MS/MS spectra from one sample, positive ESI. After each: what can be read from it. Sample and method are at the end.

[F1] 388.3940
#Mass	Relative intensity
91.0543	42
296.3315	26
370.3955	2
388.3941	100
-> [M]+ of C27H50N; a weak lead is N-Benzyldimethylstearyl ammonium, CCCCCCCCCCCCCCCCCC[N+](C)(C)Cc1ccccc1 or something close to it. Class: Benzene and substituted derivatives. RT = 10.7 min.
Peaks:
  91.0543 C7H7+
  296.3315 C20H42N+
  388.3941 C27H50N+ precursor
Ranked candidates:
  0.63 N-Benzyldimethylstearyl ammonium, CCCCCCCCCCCCCCCCCC[N+](C)(C)Cc1ccccc1 as [M]+
  0.08 N-benzyl-18-methylnonadecan-1-amine, CC(C)CCCCCCCCCCCCCCCCCNCc1ccccc1 as [M+H]+
  0.03 N-benzyl-N-methylnonadecan-1-amine, CCCCCCCCCCCCCCCCCCCN(C)Cc1ccccc1 as [M+H]+
  0.26 none of these

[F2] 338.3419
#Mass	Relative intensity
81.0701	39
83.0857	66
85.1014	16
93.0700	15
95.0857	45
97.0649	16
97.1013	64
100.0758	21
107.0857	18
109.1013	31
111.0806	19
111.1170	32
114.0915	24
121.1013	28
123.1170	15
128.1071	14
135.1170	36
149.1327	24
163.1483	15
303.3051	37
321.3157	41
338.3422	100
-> Ion C22H44NO+, likely [M+H]+ of C22H43NO; structure open. Class: Fatty Acyls. RT = 10.8 min.
Peaks:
  81.0701 C6H9+
  83.0857 C6H11+
  85.1014 C6H13+
  93.0700 C7H9+
  95.0857 C7H11+
  97.0649 C6H9O+
  97.1013 C7H13+
  100.0758 C5H10NO+
  107.0857 C8H11+
  109.1013 C8H13+
  111.0806 C7H11O+
  111.1170 C8H15+
  114.0915 C6H12NO+
  121.1013 C9H13+
  123.1170 C9H15+
  128.1071 C7H14NO+
  135.1170 C10H15+
  149.1327 C11H17+
  163.1483 C12H19+
  303.3051 C22H39+
  321.3157 C22H41O+
  338.3422 C22H44NO+ precursor

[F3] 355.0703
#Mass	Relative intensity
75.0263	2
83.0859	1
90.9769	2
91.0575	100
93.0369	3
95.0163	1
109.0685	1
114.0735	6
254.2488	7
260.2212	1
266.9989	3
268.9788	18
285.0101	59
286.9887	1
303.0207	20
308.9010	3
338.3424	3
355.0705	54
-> Reads as siloxane background ion. RT = 10.9 min

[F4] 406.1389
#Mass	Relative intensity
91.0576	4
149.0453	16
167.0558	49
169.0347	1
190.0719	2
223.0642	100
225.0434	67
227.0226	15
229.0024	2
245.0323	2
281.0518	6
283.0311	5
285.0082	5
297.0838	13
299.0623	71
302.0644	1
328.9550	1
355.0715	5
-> Reads as siloxane background ion. RT = 10.9 min

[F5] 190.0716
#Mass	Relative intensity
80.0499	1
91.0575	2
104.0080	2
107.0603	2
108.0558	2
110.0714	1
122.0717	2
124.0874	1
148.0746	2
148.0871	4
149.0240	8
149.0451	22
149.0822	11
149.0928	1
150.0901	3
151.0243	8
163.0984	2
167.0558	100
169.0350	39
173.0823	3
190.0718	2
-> Reads as siloxane background ion. RT = 10.9 min

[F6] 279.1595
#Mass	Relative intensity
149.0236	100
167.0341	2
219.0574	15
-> Ion C16H23O4+, likely [M+H]+ of C16H22O4; structure open. Class: Benzene and substituted derivatives. RT = 11.0 min.
Peaks:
  149.0236 C8H5O3+
Ranked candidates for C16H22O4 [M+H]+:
  0.30 Diisobutyl phthalate, CC(C)COC(=O)c1ccccc1C(=O)OCC(C)C
  0.11 Octyl hydrogen phthalate, CCCCCCCCOC(=O)c1ccccc1C(=O)O
  0.07 Dibutyl phthalate, CCCCOC(=O)c1ccccc1C(=O)OCCCC
  0.04 2-Methyl butyl propyl phthalate, CCCOC(=O)c1ccccc1C(=O)OCC(C)CC
  0.48 none of these

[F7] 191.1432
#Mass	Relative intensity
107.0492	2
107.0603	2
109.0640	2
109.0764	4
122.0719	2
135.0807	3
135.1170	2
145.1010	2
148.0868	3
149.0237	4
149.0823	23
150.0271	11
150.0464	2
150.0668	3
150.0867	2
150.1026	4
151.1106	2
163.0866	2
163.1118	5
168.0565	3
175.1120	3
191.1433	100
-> Tentative composition C13H19O+. May be an in-source fragment. RT = 11.0 min

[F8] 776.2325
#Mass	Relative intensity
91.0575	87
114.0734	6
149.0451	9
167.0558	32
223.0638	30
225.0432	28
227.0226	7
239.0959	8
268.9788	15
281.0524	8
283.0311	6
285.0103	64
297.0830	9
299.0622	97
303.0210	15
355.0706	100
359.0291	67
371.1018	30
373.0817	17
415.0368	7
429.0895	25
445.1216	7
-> Reads as siloxane background ion. RT = 11.1 min

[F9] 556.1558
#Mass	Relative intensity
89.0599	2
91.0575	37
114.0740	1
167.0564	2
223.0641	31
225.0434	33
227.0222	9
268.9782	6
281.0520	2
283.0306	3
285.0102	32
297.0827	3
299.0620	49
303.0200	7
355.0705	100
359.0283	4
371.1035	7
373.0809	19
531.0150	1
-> Reads as siloxane background ion. RT = 11.1 min

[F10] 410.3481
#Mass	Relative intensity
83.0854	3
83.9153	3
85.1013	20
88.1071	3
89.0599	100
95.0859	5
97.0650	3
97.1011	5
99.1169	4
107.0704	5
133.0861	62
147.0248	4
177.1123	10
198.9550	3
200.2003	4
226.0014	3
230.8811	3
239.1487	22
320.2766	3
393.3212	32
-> [M+NH4]+ of C21H44O6; a weak lead is 2-[2-[2-[2-(2-undecoxyethoxy)ethoxy]ethoxy]ethoxy]ethanol, CCCCCCCCCCCOCCOCCOCCOCCOCCO or something close to it. Class: Organooxygen compounds. RT = 11.1 min.
Peaks:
  85.1013 C6H13+
  95.0859 C7H11+
  97.1011 C7H13+
  107.0704 C4H11O3+
  200.2003 C12H26NO+
  239.1487 C10H23O6+
  393.3212 C21H45O6+
Ranked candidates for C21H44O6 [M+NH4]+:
  0.65 2-[2-[2-[2-(2-undecoxyethoxy)ethoxy]ethoxy]ethoxy]ethanol, CCCCCCCCCCCOCCOCCOCCOCCOCCO
  0.05 CC(C)CCCCCCCCOCCOCCOCCOCCOCCO
  0.30 none of these

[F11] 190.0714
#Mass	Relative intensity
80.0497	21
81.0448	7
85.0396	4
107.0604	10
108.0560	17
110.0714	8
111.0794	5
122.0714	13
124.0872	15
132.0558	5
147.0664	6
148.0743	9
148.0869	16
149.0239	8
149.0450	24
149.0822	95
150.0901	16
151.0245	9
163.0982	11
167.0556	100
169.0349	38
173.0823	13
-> Reads as siloxane background ion. RT = 11.3 min

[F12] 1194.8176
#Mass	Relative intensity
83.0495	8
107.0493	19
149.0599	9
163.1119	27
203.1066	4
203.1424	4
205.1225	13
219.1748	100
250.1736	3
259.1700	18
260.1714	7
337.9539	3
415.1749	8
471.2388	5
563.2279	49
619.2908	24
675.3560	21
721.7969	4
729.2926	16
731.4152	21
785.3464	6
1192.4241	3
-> Tentative composition C73H112NO12+. RT = 11.3 min.
Peaks:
  83.0495 C5H7O+
  107.0493 C7H7O+
  149.0599 C9H9O2+
  163.1119 C11H15O+
  205.1225 C13H17O2+
  219.1748 C15H23O+
  259.1700 C17H23O2+
  415.1749 C23H27O7+
  471.2388 C27H35O7+
  729.2926 C41H45O12+
  731.4152 C44H59O9+

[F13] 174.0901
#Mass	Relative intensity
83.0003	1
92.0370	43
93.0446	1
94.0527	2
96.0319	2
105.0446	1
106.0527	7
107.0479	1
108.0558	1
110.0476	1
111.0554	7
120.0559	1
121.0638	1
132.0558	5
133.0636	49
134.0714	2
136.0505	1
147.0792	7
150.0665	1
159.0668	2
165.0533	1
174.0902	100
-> Neutral losses: HCN to 147.0792. Formula: undetermined. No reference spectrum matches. RT = 11.3 min

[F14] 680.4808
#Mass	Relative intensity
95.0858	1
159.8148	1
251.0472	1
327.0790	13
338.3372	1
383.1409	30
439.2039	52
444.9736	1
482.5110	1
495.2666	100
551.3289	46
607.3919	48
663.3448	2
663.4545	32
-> Likely Tris(2,4-di-tert-butylphenyl)phosphate, CC(C)(C)c1ccc(OP(=O)(Oc2ccc(C(C)(C)C)cc2C(C)(C)C)Oc2ccc(C(C)(C)C)cc2C(C)(C)C)c(C(C)(C)C)c1 (C42H63O4P, [M+NH4]+). Class: Organic phosphoric acids and derivatives. RT = 11.3 min.
Peaks:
  383.1409 C22H24O4P+
  439.2039 C26H32O4P+
  495.2666 C30H40O4P+
  551.3289 C34H48O4P+
  607.3919 C38H56O4P+
  663.4545 C42H64O4P+
Ranked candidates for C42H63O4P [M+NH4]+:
  0.84 Tris(2,4-di-tert-butylphenyl)phosphate, CC(C)(C)c1ccc(OP(=O)(Oc2ccc(C(C)(C)C)cc2C(C)(C)C)Oc2ccc(C(C)(C)C)cc2C(C)(C)C)c(C(C)(C)C)c1
  0.16 none of these

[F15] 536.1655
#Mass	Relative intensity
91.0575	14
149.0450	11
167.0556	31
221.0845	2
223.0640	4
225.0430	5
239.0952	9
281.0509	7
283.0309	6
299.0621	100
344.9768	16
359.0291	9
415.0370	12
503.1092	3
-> Reads as siloxane background ion. RT = 11.4 min

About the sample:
Instrument: Q Exactive
Run type: blank
Method: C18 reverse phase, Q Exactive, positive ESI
Project: Lab ETNP 2017 and 2018
